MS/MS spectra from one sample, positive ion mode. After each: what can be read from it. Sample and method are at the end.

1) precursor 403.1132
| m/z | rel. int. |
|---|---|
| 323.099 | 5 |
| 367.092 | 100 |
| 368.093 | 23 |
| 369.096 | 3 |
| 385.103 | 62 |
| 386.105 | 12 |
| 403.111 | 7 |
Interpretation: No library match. Tentative formulas, best first: C19H18F2N4O2P+ 0.36. It comes off at 32 s.

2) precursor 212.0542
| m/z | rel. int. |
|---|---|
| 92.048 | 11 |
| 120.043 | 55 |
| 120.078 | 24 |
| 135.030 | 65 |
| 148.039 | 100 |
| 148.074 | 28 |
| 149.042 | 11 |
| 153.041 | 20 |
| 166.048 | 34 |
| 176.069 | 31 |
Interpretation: Ion C9H10NO5+, likely [M+H]+ of C9H9NO5; structure open. A better scan would help confirm this. It comes off at 32 s.
Candidates for C9H9NO5 [M+H]+, with the chance of each: O=C(O)CNc1c(O)cccc1C(=O)O (in silico), p=0.08; 3-(carboxymethylamino)-2-hydroxybenzoic acid, O=C(O)CNc1cccc(C(=O)O)c1O, p=0.04; 5-(carboxymethylamino)-2-hydroxybenzoic acid, O=C(O)CNc1ccc(O)c(C(=O)O)c1, p=0.03; none of these, p=0.85
Fragment ions: 166.048: C8H8NO3+ loss of CH2O2; 148.039: C8H6NO2+ loss of CH2O2 + H2O; 120.043: C7H6NO+ loss of C2H4O4; 92.048: C6H6N+

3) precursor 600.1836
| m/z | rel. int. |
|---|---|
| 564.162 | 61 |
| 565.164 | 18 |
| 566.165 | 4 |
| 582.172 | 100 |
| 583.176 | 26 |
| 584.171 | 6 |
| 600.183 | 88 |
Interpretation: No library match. Tentative formulas, best first: C28H30N3O12+ 0.25. Losses from the precursor: H2O to 582.172, 2 H2O to 564.162. It comes off at 186 s.

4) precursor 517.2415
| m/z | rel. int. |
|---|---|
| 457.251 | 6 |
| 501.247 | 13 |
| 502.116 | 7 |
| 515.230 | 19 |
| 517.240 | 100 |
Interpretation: Tentative composition C26H38NaO9+. Another ion of the same compound would help confirm this. It comes off at 238 s.

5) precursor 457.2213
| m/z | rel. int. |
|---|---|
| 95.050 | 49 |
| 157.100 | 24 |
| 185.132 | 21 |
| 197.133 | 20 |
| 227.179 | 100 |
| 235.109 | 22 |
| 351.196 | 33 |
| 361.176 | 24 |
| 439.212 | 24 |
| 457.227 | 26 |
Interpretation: Tentative composition C26H33O7+. It comes off at 259 s.
Fragment ions: 439.212: C26H31O6+ loss of H2O; 361.176: C24H25O3+ loss of C2H8O4; 351.196: C23H27O3+; 235.109: C17H15O+; 227.179: C17H23+; 185.132: C14H17+; 157.100: C12H13+

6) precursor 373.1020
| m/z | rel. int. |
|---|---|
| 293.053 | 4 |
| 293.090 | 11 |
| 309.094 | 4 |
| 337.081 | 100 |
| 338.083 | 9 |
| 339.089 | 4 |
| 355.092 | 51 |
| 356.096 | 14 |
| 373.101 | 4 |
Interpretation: Tentative composition C18H17N2O7+. It comes off at 36 s.
Fragment ions: 373.101: C18H17N2O7+ precursor; 355.092: C18H15N2O6+ loss of H2O; 337.081: C18H13N2O5+ loss of 2 H2O; 293.090: C17H13N2O3+ loss of CH4O4

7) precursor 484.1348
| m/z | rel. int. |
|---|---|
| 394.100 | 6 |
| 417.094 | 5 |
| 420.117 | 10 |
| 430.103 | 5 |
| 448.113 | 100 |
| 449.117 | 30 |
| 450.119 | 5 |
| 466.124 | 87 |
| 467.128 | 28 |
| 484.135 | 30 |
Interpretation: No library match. Tentative formulas, best first: C23H22N3O9+ 0.50; C26H23NNaO7+ 0.39; C26H21F3NO5+ 0.11. Losses from the precursor: 2 H2O to 448.113, CH2O2 + H2O to 420.117. It comes off at 195 s.

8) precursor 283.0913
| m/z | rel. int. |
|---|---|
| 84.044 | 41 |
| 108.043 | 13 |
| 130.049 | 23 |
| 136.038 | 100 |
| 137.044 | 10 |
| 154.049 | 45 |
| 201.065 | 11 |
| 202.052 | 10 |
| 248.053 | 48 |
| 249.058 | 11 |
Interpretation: Tentatively NC(CCC(=O)Nc1ccc(O)c(C(=O)O)c1)C(=O)O (C12H14N2O6, [M+H]+). It comes off at 30 s.
Candidates for C12H14N2O6 [M+H]+, with the chance of each: NC(CCC(=O)Nc1ccc(O)c(C(=O)O)c1)C(=O)O, p=0.55; Nc1ccc(O)c(C(=O)O)c1C(=O)CCC(N)C(=O)O, p=0.04; none of these, p=0.41
Fragment ions: 248.053: C12H10NO5+ loss of H2O + NH3; 201.065: C11H9N2O2+ loss of CH6O4; 154.049: C7H8NO3+; 136.038: C7H6NO2+; 130.049: C5H8NO3+; 108.043: C6H6NO+; 84.044: C4H6NO+

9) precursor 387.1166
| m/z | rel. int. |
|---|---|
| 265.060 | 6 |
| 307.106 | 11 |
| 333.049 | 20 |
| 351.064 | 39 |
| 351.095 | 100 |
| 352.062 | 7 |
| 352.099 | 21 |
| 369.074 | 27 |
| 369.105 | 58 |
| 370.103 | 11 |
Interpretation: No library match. No formula scored well. Losses from the precursor: H2O to 369.105, 2 H2O to 351.095. It comes off at 64 s.

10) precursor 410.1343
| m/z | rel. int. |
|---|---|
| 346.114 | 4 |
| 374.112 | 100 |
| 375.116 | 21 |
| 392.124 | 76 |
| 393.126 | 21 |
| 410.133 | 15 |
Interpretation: Tentative composition C21H20N3O6+. It comes off at 197 s.
Fragment ions: 410.133: C21H20N3O6+ precursor; 392.124: C21H18N3O5+ loss of H2O; 374.112: C21H16N3O4+ loss of 2 H2O; 346.114: C20H16N3O3+ loss of CH2O2 + H2O

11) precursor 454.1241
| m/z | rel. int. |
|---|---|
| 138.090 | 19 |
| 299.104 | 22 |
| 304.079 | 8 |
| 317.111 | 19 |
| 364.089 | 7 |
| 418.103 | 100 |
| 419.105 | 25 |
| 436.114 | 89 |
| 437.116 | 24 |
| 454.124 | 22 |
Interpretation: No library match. Tentative formulas, best first: C22H20N3O8+ 0.58. Assuming C22H20N3O8+: assigned ions: 436.114 C22H18N3O7+, 418.103 C22H16N3O6+, 364.089 C19H14N3O5+, 317.111 C16H17N2O5+, 304.079 C15H14NO6+, 299.104 C21H15O2+, 138.090 C8H12NO+. It comes off at 198 s.

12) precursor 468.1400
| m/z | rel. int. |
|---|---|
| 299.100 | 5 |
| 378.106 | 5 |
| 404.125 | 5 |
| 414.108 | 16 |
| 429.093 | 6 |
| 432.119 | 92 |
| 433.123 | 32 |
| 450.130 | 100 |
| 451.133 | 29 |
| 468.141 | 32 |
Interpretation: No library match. Tentative formulas, best first: C23H22N3O8+ 0.78; C26H23NNaO6+ 0.18. The first would be C23H21N3O8 as [M+H]+. Assuming C23H22N3O8+: fragment formulas: 450.130 C23H20N3O7+, 432.119 C23H18N3O6+, 414.108 C23H16N3O5+, 404.125 C22H18N3O5+, 378.106 C20H16N3O5+, 299.100 C16H15N2O4+. Losses from the precursor: 3 H2O to 414.108. It comes off at 208 s.

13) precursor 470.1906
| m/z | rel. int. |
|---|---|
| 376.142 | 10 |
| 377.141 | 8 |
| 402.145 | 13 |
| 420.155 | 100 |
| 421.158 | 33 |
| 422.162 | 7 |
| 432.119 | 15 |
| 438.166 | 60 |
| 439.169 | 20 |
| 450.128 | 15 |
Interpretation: Likely metal adduct ion. It comes off at 217 s.

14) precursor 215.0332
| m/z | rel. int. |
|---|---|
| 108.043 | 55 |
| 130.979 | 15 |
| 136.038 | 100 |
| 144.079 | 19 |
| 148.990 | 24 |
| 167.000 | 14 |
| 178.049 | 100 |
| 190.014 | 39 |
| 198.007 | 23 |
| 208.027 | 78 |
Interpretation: Probably not a sample metabolite as such: calcium adduct ion, CaC6H11N2O4+. It comes off at 91 s.

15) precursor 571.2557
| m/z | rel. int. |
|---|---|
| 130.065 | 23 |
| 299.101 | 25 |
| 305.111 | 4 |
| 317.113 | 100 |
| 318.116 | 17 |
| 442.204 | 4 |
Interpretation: Ion C32H35N4O6+, likely [M+H]+ of C32H34N4O6; structure open. It comes off at 253 s.
Fragment ions: 305.111: C15H17N2O5+; 299.101: C16H15N2O4+; 130.065: C9H8N+

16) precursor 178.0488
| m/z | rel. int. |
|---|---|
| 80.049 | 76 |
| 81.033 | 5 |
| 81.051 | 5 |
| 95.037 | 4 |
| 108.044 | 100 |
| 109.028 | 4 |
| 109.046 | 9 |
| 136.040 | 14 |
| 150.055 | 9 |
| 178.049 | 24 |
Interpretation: [M+H-H2O]+ of C9H9NO4, probably N-Acetyl Mesalazine, CC(=O)Nc1ccc(O)c(C(=O)O)c1. It comes off at 92 s.
Candidates for C9H9NO4 [M+H-H2O]+, with the chance of each: N-Acetyl Mesalazine, CC(=O)Nc1ccc(O)c(C(=O)O)c1, p=0.89; none of these, p=0.11
Fragment ions: 178.049: C9H8NO3+ precursor; 150.055: C8H8NO2+ loss of CO; 108.044: C6H6NO+ loss of C3H2O2; 81.033: C5H5O+ loss of C4H3NO2; 80.049: C5H6N+ loss of C4H2O3

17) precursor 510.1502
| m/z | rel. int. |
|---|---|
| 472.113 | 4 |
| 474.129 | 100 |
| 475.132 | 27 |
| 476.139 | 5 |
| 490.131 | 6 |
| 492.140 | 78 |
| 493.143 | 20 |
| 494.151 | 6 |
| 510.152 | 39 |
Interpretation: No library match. Tentative formulas, best first: C25H24N3O9+ 0.24. It comes off at 202 s.

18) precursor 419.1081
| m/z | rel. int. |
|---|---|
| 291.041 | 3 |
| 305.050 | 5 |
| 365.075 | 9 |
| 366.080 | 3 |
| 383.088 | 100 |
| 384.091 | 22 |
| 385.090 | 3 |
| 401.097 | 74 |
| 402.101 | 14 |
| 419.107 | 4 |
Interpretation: Tentative composition C19H19N2O9+. It comes off at 28 s.
Fragment ions: 419.107: C19H19N2O9+ precursor; 401.097: C19H17N2O8+ loss of H2O; 383.088: C19H15N2O7+ loss of 2 H2O; 365.075: C19H13N2O6+ loss of 3 H2O

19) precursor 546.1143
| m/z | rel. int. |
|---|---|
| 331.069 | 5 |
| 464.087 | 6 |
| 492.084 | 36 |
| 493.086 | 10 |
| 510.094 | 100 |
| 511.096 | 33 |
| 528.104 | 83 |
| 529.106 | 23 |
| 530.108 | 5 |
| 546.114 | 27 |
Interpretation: Ion C27H20N3O10+, likely [M+H]+ of C27H19N3O10; structure open. It comes off at 297 s.
Candidates for C27H19N3O10 [M+H]+, with the chance of each: O=C(O)c1cc(N=C2C=C(Nc3ccc(O)c(C(=O)O)c3)C(=Nc3ccc(O)c(C(=O)O)c3)C=C2O)ccc1O, p=0.17; none of these, p=0.83
Fragment ions: 546.114: C27H20N3O10+ precursor; 528.104: C27H18N3O9+ loss of H2O; 510.094: C27H16N3O8+ loss of 2 H2O; 464.087: C26H14N3O6+ loss of CH6O4; 331.069: C19H11N2O4+

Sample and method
Sample origin: Homo sapiens
Instrument: impact
This injection: material: feces; clinical group: ulcerative colitis; treatment: surgery (ileocolonic resection or colectomy)
Study: SEED Grants - IBD Fecal
